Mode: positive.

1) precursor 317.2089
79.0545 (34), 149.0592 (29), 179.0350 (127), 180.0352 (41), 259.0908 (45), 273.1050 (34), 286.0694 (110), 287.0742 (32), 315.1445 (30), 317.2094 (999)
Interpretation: The ion is C18H30NaO3+. This ion alone may not settle the call. RT = 7.4 min

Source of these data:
Organism: Citrus sinensis
Instrument: maXis 4G
Preparation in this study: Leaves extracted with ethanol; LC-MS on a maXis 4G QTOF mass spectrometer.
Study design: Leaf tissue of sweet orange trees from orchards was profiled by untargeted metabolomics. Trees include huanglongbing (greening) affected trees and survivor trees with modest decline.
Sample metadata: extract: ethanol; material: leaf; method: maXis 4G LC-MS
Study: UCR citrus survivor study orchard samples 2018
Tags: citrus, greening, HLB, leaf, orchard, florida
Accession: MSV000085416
